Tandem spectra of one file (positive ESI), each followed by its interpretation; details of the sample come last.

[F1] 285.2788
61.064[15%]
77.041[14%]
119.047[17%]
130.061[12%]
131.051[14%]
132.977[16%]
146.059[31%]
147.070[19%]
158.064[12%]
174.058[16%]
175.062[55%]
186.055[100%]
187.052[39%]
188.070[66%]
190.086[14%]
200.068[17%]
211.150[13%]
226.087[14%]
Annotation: Best ion formula, uncertain: C18H37O2+. Some main peaks are unassigned, so the spectrum may be mixed. RT 9.7 min.

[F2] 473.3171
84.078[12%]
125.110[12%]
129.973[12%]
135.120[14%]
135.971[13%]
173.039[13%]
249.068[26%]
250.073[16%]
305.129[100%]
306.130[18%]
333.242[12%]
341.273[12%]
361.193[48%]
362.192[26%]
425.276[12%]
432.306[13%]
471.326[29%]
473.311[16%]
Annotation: Composition C29H46O3P+; not identified further. A better scan would help confirm this. RT 9.8 min.

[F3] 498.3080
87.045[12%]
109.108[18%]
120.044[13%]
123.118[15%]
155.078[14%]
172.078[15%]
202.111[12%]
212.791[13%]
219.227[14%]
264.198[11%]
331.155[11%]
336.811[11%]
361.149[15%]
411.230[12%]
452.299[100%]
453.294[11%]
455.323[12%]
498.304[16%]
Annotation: Best ion formula, uncertain: C30H41N3NaO2+. This ion alone may not settle the call. RT 10.0 min.

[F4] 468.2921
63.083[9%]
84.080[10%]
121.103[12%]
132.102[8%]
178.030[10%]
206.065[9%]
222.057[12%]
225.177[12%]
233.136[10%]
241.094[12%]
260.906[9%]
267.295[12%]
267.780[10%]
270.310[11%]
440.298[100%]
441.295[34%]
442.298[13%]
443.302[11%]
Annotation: Neutral losses: CO to 440.298. Low-mass fragments fit 84.080 C5H10N+. RT 10.0 min.

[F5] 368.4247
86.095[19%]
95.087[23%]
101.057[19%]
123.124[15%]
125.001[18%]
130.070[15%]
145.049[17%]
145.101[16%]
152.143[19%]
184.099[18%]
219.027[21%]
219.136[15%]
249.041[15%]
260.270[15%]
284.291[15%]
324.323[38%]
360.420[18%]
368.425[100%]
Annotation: Low-mass fragments fit 152.143 C10H18N+, 145.101 C11H13+, 95.087 C7H11+. RT 9.8 min.

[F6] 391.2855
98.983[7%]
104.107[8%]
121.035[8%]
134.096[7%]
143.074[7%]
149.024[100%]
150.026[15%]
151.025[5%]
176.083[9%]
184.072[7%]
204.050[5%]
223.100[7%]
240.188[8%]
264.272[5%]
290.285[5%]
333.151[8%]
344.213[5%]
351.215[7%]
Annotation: C24H39O4+; most likely C24H38O4 as [M+H]+. No structure assigned. RT 9.8 min.
Peak formulas, by exact mass: 149.024: C8H5O3+

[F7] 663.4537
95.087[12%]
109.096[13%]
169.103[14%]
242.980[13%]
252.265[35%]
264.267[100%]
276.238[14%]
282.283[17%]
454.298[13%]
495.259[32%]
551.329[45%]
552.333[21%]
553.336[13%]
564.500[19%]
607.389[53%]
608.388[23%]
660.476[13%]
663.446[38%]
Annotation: Composition C42H64O4P+; not identified further. A better scan would help confirm this. Some main peaks are unassigned, so the spectrum may be mixed. RT 10.0 min.

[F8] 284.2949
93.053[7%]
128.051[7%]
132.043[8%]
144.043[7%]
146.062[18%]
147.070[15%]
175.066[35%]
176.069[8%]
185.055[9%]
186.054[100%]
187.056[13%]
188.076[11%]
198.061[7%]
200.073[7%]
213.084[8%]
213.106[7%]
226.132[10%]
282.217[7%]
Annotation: Best ion formula, uncertain: C18H38NO+. Some main peaks are unassigned, so the spectrum may be mixed. RT 10.1 min.

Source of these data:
Study organism: Homo sapiens
Mass spectrometer: maXis
Preparation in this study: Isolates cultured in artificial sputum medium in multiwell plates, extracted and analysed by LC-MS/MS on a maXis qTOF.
Medium: artificial sputum medium
Material: culture
Dataset: CF Strains ASM Media
Keywords: Cystic Fibrosis, isolates, pathogen
